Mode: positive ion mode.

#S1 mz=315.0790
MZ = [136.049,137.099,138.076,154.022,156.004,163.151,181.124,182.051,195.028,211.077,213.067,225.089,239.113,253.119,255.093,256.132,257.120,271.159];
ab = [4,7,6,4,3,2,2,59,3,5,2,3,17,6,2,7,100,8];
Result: Ion formula C10H16N2NaO8+; adduct and structure open. This scan alone may not settle the call. Some main peaks are unassigned, so the spectrum may be mixed. RT 165 s.

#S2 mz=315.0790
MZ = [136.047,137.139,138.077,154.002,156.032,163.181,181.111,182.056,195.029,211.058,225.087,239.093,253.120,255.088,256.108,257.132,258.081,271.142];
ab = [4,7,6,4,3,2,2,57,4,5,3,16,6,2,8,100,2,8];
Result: Tentative composition C10H16N2NaO8+. This scan alone may not settle the call. Some main peaks are unassigned, so the spectrum may be mixed. RT 160 s.

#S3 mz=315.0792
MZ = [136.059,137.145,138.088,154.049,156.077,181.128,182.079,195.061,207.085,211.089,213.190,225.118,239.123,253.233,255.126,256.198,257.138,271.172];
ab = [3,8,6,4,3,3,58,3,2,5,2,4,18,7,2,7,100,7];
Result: Tentative composition C10H16N2NaO8+. This scan alone may not settle the call. Some main peaks are unassigned, so the spectrum may be mixed. RT 169 s.

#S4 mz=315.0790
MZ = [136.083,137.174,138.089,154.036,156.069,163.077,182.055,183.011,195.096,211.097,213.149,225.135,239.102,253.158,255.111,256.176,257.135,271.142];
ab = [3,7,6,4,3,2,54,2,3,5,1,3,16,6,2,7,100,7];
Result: Tentative composition C10H16N2NaO8+. This scan alone may not settle the call. Some main peaks are unassigned, so the spectrum may be mixed. RT 165 s.

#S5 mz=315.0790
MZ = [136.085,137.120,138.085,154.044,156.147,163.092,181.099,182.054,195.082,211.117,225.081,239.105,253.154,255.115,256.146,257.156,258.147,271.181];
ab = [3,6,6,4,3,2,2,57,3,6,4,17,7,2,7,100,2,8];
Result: Tentative composition C10H16N2NaO8+. This scan alone may not settle the call. Some main peaks are unassigned, so the spectrum may be mixed. RT 163 s.

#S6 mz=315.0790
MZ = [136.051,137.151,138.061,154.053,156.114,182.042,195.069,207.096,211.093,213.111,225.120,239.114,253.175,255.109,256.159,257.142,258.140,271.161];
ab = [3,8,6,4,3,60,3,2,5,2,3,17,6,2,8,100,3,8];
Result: Ion formula C10H16N2NaO8+; adduct and structure open. This scan alone may not settle the call. Some main peaks are unassigned, so the spectrum may be mixed. RT 166 s.

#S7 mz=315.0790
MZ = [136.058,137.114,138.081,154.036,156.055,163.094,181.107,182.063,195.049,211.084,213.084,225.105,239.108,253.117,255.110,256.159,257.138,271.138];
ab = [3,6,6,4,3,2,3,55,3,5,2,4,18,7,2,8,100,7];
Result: Ion formula C10H16N2NaO8+; adduct and structure open. This scan alone may not settle the call. Some main peaks are unassigned, so the spectrum may be mixed. RT 167 s.

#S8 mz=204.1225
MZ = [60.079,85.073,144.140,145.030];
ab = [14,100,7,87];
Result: Tentative composition C9H18NO4+. This scan alone may not settle the call. Some main peaks are unassigned, so the spectrum may be mixed. RT 168 s.

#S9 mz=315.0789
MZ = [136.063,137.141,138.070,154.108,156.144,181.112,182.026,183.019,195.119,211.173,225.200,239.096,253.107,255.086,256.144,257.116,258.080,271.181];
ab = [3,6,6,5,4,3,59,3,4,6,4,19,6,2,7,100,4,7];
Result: Tentative composition C10H16N2NaO8+. This scan alone may not settle the call. Some main peaks are unassigned, so the spectrum may be mixed. RT 162 s.

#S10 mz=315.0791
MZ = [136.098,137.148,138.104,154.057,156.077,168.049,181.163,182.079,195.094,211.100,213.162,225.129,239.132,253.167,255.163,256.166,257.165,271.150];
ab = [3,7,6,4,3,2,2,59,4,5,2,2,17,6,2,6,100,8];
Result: Tentative composition C10H16N2NaO8+. This scan alone may not settle the call. Some main peaks are unassigned, so the spectrum may be mixed. RT 164 s.

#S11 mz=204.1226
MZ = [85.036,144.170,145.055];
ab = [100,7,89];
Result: Tentative composition C9H18NO4+. This scan alone may not settle the call. RT 167 s.

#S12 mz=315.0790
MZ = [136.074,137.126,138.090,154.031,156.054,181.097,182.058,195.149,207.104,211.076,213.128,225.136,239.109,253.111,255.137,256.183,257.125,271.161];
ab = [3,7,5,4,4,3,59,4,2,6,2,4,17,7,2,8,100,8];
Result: Ion formula C10H16N2NaO8+; adduct and structure open. This scan alone may not settle the call. Some main peaks are unassigned, so the spectrum may be mixed. RT 168 s.

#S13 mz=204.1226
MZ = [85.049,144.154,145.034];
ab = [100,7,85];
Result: Tentative composition C9H18NO4+. This scan alone may not settle the call. RT 167 s.

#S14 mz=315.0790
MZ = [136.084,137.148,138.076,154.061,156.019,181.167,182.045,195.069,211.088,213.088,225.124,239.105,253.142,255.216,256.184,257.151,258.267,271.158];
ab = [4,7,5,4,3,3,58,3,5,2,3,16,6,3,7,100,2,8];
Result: Tentative composition C10H16N2NaO8+. This scan alone may not settle the call. Some main peaks are unassigned, so the spectrum may be mixed. RT 161 s.

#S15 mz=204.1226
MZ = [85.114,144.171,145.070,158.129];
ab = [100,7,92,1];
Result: Tentative composition C9H18NO4+. This scan alone may not settle the call. Some main peaks are unassigned, so the spectrum may be mixed. RT 166 s.

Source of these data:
Acquired on: LTQ Orbitrap Velos (Thermo Scientific)
Preparation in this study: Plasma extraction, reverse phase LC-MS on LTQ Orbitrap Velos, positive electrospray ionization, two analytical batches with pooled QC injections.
Run type: pooled QC
Title: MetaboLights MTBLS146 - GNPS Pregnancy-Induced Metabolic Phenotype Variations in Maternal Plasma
